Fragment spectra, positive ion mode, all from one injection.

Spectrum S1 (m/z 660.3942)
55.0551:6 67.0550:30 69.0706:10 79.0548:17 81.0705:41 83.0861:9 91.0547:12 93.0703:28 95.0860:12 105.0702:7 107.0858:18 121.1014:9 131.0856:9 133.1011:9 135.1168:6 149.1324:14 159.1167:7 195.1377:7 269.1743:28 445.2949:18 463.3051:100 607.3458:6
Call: C33H58NO12+; most likely C33H54O12 as [M+NH4]+. No structure assigned. CE 27.5.
Peak assignments: 463.3051 C27H43O6+ loss of C6H15NO6; 269.1743 C15H25O4+; 195.1377 C12H19O2+; 159.1167 C12H15+; 149.1324 C11H17+; 135.1168 C10H15+; 133.1011 C10H13+; 131.0856 C10H11+; 121.1014 C9H13+; 107.0858 C8H11+; 105.0702 C8H9+; 95.0860 C7H11+; 93.0703 C7H9+; 91.0547 C7H7+; 83.0861 C6H11+; 81.0705 C6H9+; 79.0548 C6H7+; 69.0706 C5H9+; 67.0550 C5H7+; 55.0551 C4H7+

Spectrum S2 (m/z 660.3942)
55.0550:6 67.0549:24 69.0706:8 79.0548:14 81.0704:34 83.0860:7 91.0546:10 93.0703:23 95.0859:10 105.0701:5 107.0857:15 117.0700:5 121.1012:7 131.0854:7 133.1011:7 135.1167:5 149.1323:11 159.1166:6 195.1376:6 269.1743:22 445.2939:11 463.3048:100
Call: C33H58NO12+; most likely C33H54O12 as [M+NH4]+. No structure assigned. CE 27.5.
Peak assignments: 463.3048 C27H43O6+ loss of C6H15NO6; 269.1743 C15H25O4+; 195.1376 C12H19O2+; 159.1166 C12H15+; 149.1323 C11H17+; 135.1167 C10H15+; 133.1011 C10H13+; 131.0854 C10H11+; 121.1012 C9H13+; 117.0700 C9H9+; 107.0857 C8H11+; 105.0701 C8H9+; 95.0859 C7H11+; 93.0703 C7H9+; 91.0546 C7H7+; 83.0860 C6H11+; 81.0704 C6H9+; 79.0548 C6H7+; 69.0706 C5H9+; 67.0549 C5H7+; 55.0550 C4H7+

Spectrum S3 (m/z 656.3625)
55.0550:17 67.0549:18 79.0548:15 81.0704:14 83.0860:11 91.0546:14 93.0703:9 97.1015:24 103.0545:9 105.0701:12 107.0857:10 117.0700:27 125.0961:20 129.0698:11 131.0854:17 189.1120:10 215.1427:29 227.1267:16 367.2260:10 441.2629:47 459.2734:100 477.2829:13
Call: C33H54NO12+; most likely C33H50O12 as [M+NH4]+. No structure assigned. CE 27.5.
Peak assignments: 459.2734 C27H39O6+ loss of C6H15NO6; 215.1427 C15H19O+; 189.1120 C9H17O4+; 131.0854 C10H11+; 129.0698 C10H9+; 125.0961 C8H13O+; 117.0700 C9H9+; 107.0857 C8H11+; 105.0701 C8H9+; 103.0545 C8H7+; 97.1015 C7H13+; 93.0703 C7H9+; 91.0546 C7H7+; 83.0860 C6H11+; 81.0704 C6H9+; 79.0548 C6H7+; 67.0549 C5H7+; 55.0550 C4H7+

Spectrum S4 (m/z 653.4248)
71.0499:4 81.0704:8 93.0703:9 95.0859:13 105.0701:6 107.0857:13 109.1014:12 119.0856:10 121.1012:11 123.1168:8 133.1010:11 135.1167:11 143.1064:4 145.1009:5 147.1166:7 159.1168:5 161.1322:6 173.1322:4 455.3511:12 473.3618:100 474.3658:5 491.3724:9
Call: C36H61O10+; most likely C36H60O10 as [M+H]+. No structure assigned. Class: Prenol lipids. CE 27.5.
Peak assignments: 491.3724 C30H51O5+ loss of C6H10O5; 473.3618 C30H49O4+ loss of C6H12O6; 455.3511 C30H47O3+ loss of C6H14O7; 173.1322 C13H17+; 161.1322 C12H17+; 159.1168 C12H15+; 147.1166 C11H15+; 145.1009 C11H13+; 143.1064 C8H15O2+; 135.1167 C10H15+; 133.1010 C10H13+; 123.1168 C9H15+; 121.1012 C9H13+; 119.0856 C9H11+; 109.1014 C8H13+; 107.0857 C8H11+; 105.0701 C8H9+; 95.0859 C7H11+; 93.0703 C7H9+; 81.0704 C6H9+; 71.0499 C4H7O+

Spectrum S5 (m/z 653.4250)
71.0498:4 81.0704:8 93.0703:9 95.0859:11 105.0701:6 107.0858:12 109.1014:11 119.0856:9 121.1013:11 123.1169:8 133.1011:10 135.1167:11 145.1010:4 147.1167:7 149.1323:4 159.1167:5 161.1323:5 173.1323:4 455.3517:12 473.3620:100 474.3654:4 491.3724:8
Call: C36H61O10+; most likely C36H60O10 as [M+H]+. No structure assigned. Class: Prenol lipids. CE 27.5.
Peak assignments: 491.3724 C30H51O5+ loss of C6H10O5; 473.3620 C30H49O4+ loss of C6H12O6; 455.3517 C30H47O3+ loss of C6H14O7; 161.1323 C12H17+; 159.1167 C12H15+; 149.1323 C11H17+; 147.1167 C11H15+; 145.1010 C11H13+; 135.1167 C10H15+; 133.1011 C10H13+; 123.1169 C9H15+; 121.1013 C9H13+; 119.0856 C9H11+; 109.1014 C8H13+; 107.0858 C8H11+; 105.0701 C8H9+; 95.0859 C7H11+; 93.0703 C7H9+; 81.0704 C6H9+; 71.0498 C4H7O+

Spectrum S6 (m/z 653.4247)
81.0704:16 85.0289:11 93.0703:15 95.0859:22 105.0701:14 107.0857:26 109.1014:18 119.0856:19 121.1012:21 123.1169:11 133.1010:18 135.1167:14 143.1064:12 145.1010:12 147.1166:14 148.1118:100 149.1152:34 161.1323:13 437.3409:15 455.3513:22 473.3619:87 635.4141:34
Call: C36H61O10+; most likely C36H60O10 as [M+H]+. No structure assigned. Class: Prenol lipids. CE 27.5.
Peak assignments: 473.3619 C30H49O4+ loss of C6H12O6; 455.3513 C30H47O3+ loss of C6H14O7; 161.1323 C12H17+; 147.1166 C11H15+; 145.1010 C11H13+; 143.1064 C8H15O2+; 135.1167 C10H15+; 133.1010 C10H13+; 123.1169 C9H15+; 121.1012 C9H13+; 119.0856 C9H11+; 109.1014 C8H13+; 107.0857 C8H11+; 105.0701 C8H9+; 95.0859 C7H11+; 93.0703 C7H9+; 85.0289 C4H5O2+; 81.0704 C6H9+

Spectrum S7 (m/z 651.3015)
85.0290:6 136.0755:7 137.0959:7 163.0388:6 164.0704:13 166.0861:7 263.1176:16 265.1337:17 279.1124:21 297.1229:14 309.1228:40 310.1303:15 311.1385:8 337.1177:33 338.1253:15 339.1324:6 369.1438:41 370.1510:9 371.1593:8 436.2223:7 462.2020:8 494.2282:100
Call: C34H43N4O9+; most likely C34H42N4O9 as [M+H]+. No structure assigned. CE 27.5.
Peak assignments: 494.2282 C27H32N3O6+ loss of C7H11NO3; 462.2020 C26H28N3O5+ loss of C8H15NO4; 436.2223 C25H30N3O4+; 370.1510 C17H24NO8+; 369.1438 C20H21N2O5+; 337.1177 C19H17N2O4+; 311.1385 C18H19N2O3+; 309.1228 C18H17N2O3+; 297.1229 C17H17N2O3+; 279.1124 C17H15N2O2+; 265.1337 C17H17N2O+; 263.1176 C17H15N2O+; 166.0861 C9H12NO2+; 164.0704 C9H10NO2+; 163.0388 C9H7O3+; 137.0959 C9H13O+; 136.0755 C8H10NO+; 85.0290 C4H5O2+

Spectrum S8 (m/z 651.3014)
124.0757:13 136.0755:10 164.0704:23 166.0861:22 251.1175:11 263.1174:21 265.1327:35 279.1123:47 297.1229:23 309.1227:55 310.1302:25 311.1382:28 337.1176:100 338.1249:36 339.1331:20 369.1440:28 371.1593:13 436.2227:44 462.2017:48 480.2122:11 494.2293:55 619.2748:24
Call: C34H43N4O9+; most likely C34H42N4O9 as [M+H]+. No structure assigned. CE 27.5.
Peak assignments: 494.2293 C27H32N3O6+ loss of C7H11NO3; 480.2122 C26H30N3O6+ loss of C8H13NO3; 462.2017 C26H28N3O5+ loss of C8H15NO4; 436.2227 C25H30N3O4+; 369.1440 C20H21N2O5+; 338.1249 C16H20NO7+; 337.1176 C19H17N2O4+; 297.1229 C17H17N2O3+; 279.1123 C17H15N2O2+; 263.1174 C17H15N2O+; 251.1175 C16H15N2O+; 166.0861 C9H12NO2+; 164.0704 C9H10NO2+; 136.0755 C8H10NO+; 124.0757 C7H10NO+

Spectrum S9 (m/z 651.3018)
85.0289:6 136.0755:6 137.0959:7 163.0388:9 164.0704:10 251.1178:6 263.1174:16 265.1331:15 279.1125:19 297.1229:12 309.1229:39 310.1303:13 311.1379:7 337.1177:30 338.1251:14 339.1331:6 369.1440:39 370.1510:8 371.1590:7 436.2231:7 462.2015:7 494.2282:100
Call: C34H43N4O9+; most likely C34H42N4O9 as [M+H]+. No structure assigned. CE 27.5.
Peak assignments: 494.2282 C27H32N3O6+ loss of C7H11NO3; 462.2015 C26H28N3O5+ loss of C8H15NO4; 436.2231 C25H30N3O4+; 370.1510 C17H24NO8+; 369.1440 C20H21N2O5+; 337.1177 C19H17N2O4+; 309.1229 C18H17N2O3+; 297.1229 C17H17N2O3+; 279.1125 C17H15N2O2+; 265.1331 C17H17N2O+; 263.1174 C17H15N2O+; 251.1178 C16H15N2O+; 164.0704 C9H10NO2+; 163.0388 C9H7O3+; 137.0959 C9H13O+; 136.0755 C8H10NO+; 85.0289 C4H5O2+

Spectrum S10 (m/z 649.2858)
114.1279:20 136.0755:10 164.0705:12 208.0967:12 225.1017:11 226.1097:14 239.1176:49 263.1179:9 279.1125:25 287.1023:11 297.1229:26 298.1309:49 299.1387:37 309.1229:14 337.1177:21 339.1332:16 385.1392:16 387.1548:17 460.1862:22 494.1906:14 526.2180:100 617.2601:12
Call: Mass differences fit CH4O to 617.2601. By mass alone: 136.0755 C8H10NO+, 114.1279 C7H16N+. CE 27.5.

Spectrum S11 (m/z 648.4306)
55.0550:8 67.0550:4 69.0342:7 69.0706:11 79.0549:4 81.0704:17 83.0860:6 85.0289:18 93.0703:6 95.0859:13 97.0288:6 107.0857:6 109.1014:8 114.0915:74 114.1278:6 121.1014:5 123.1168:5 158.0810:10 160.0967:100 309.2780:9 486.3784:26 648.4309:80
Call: Mass differences fit C6H10O5 to 486.3784. Candidate ion formulas, none certain: C33H62NO11+, score 0.66. Under C33H62NO11+: peaks explained: 486.3784 C27H52NO6+, 160.0967 C7H14NO3+, 158.0810 C7H12NO3+, 123.1168 C9H15+, 121.1014 C9H13+, 109.1014 C8H13+, 107.0857 C8H11+, 97.0288 C5H5O2+, 95.0859 C7H11+, 93.0703 C7H9+, 85.0289 C4H5O2+, 83.0860 C6H11+, 81.0704 C6H9+, 69.0706 C5H9+, 69.0342 C4H5O+, 67.0550 C5H7+, 55.0550 C4H7+. CE 27.5.

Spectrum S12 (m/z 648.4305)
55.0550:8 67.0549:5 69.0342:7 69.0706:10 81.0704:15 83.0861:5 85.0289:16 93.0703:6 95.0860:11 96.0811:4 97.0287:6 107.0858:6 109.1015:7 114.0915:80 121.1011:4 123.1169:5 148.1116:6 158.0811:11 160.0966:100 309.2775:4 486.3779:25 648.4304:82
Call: Mass differences fit C6H10O5 to 486.3779. By mass alone: 160.0966 C7H14NO3+, 158.0811 C7H12NO3+, 114.0915 C6H12NO+, 109.1015 C8H13+, 107.0858 C8H11+, 97.0287 C5H5O2+, 95.0860 C7H11+, 93.0703 C7H9+, 85.0289 C4H5O2+, 83.0861 C6H11+, 81.0704 C6H9+. CE 27.5.

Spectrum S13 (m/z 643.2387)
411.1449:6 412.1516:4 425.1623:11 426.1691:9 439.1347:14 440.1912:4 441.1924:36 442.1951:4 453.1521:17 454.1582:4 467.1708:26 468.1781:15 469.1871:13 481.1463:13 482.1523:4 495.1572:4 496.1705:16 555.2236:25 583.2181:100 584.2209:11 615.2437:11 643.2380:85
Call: C34H35N4O9+; most likely C34H34N4O9 as [M+H]+. No structure assigned. CE 27.5.
Peak assignments: 643.2380 C34H35N4O9+ precursor; 583.2181 C32H31N4O7+ loss of C2H4O2; 555.2236 C31H31N4O6+ loss of C3H4O3; 496.1705 C25H26N3O8+ loss of C9H9NO; 468.1781 C24H26N3O7+ loss of C10H9NO2; 439.1347 C31H19O3+; 425.1623 C25H21N4O3+; 412.1516 C21H22N3O6+

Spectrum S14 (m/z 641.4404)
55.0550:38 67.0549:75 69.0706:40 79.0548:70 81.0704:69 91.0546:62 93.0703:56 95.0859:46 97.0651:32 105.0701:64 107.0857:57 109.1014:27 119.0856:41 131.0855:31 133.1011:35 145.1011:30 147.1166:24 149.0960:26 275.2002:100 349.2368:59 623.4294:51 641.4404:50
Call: C39H61O7+; most likely C39H60O7 as [M+H]+. No structure assigned. CE 27.5.
Peak assignments: 641.4404 C39H61O7+ precursor; 623.4294 C39H59O6+ loss of H2O; 349.2368 C21H33O4+; 275.2002 C18H27O2+; 149.0960 C10H13O+; 147.1166 C11H15+; 145.1011 C11H13+; 133.1011 C10H13+; 131.0855 C10H11+; 119.0856 C9H11+; 109.1014 C8H13+; 107.0857 C8H11+; 105.0701 C8H9+; 97.0651 C6H9O+; 95.0859 C7H11+; 93.0703 C7H9+; 91.0546 C7H7+; 81.0704 C6H9+; 79.0548 C6H7+; 69.0706 C5H9+; 67.0549 C5H7+; 55.0550 C4H7+
Chance of each structure for C39H60O7 [M+H]+: CCC=CCC1C(=O)C=CC1CCCCCCCC(=O)OCC(CO)OC(=O)CCCCCCCC1C=CC(=O)C1CC=CCC (in silico) 13%; CCC=CCC1C(=O)C=CC1CCCCCCCC(=O)OCC(O)COC(=O)CCCCCCCC1C=CC(=O)C1CC=CCC (in silico) 4%; something else 83%

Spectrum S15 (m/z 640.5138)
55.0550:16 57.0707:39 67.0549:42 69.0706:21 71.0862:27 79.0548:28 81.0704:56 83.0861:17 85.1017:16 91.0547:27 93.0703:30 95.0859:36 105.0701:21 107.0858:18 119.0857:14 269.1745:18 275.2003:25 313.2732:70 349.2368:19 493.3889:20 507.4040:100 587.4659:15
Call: C37H70NO7+; most likely C37H66O7 as [M+NH4]+. No structure assigned. CE 27.5.
Peak assignments: 587.4659 C37H63O5+ loss of 2 H2O + NH3; 507.4040 C31H55O5+ loss of C6H15NO2; 493.3889 C30H53O5+ loss of C7H17NO2; 349.2368 C21H33O4+; 313.2732 C19H37O3+; 275.2003 C18H27O2+; 269.1745 C15H25O4+; 119.0857 C9H11+; 107.0858 C8H11+; 105.0701 C8H9+; 95.0859 C7H11+; 93.0703 C7H9+; 91.0547 C7H7+; 85.1017 C6H13+; 83.0861 C6H11+; 81.0704 C6H9+; 79.0548 C6H7+; 71.0862 C5H11+; 69.0706 C5H9+; 67.0549 C5H7+; 57.0707 C4H9+; 55.0550 C4H7+

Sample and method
Source given for the study: Ziziphus jujuba
Acquired on: Q Exactive
Dataset: Reference metabolome of Ziziphus jujuba, several tissues, redundant spectra removed
